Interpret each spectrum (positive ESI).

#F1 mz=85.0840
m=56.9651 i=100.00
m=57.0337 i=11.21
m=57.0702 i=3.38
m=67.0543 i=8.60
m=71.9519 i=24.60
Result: Best ion formula, uncertain: C5H10N+. The selected precursor is its M+1 isotope peak. Retention 5.2 min.

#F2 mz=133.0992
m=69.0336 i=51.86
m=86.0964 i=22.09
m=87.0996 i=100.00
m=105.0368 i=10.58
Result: No annotation. Retention 5.2 min.

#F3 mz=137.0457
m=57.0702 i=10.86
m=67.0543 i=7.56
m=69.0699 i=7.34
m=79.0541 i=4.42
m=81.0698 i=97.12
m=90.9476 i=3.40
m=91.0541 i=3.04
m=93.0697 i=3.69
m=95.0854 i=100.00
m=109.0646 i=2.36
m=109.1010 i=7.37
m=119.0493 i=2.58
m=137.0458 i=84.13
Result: Likely formula C5H4N4O ([M+H]+, ion C5H5N4O+). Some main peaks are unassigned, so the spectrum may be mixed. Retention 5.2 min.

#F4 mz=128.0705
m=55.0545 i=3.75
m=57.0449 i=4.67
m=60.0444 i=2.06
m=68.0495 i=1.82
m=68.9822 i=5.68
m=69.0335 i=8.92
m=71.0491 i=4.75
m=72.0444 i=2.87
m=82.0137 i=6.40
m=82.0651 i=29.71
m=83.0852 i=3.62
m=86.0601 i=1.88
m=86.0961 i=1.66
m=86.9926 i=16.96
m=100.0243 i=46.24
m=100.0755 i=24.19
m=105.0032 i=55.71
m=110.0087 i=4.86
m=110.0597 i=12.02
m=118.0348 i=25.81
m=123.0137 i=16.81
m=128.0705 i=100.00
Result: Best ion formula, uncertain: C6H10NO2+. Retention 5.2 min.

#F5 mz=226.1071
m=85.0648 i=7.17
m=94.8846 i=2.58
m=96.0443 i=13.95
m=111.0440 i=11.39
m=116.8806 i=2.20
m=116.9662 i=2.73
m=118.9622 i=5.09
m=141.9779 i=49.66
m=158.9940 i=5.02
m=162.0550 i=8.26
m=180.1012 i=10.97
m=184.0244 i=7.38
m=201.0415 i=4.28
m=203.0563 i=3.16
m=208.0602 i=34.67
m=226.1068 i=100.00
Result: Best ion formula, uncertain: C11H16NO4+. The call may need more than this one scan. Retention 5.3 min.

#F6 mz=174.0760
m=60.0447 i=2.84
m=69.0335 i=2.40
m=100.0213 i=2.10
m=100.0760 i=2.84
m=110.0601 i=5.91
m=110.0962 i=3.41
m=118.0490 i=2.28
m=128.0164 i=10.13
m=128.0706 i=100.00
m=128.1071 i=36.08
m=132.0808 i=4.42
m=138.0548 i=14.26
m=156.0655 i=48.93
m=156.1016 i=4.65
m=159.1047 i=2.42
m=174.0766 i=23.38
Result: Likely formula C7H11NO4 ([M+H]+, ion C7H12NO4+). Retention 5.3 min.
Peaks: m/z 174.0766 C7H12NO4+ (precursor) | m/z 156.0655 C7H10NO3+ (H2O lost) | m/z 138.0548 C7H8NO2+ (2 H2O lost) | m/z 128.0706 C6H10NO2+ (CH2O2 lost) | m/z 110.0601 C6H8NO+ (CH2O2 + H2O lost)

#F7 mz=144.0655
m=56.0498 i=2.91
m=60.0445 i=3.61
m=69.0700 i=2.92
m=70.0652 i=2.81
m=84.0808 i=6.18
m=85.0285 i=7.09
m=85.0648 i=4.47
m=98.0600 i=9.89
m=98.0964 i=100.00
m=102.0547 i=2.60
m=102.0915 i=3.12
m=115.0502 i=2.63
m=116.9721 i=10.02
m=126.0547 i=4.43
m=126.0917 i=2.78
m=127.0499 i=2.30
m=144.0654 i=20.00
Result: Composition C6H10NO3+; not identified further. Some main peaks are unassigned, so the spectrum may be mixed. Retention 5.3 min.

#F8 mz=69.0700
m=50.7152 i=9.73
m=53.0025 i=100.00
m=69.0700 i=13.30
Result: Best ion formula, uncertain: C5H9+. This scan alone may not settle the call. Retention 5.3 min.

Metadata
Organism: Homo sapiens
Preparation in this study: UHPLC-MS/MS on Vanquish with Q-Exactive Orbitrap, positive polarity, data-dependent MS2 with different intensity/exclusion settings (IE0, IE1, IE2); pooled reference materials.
Sample: extract: lyophilized; treatment: vegan diet; material: stool; method: LC-MS/MS positive, data-dependent MS2 setting IE1
Project: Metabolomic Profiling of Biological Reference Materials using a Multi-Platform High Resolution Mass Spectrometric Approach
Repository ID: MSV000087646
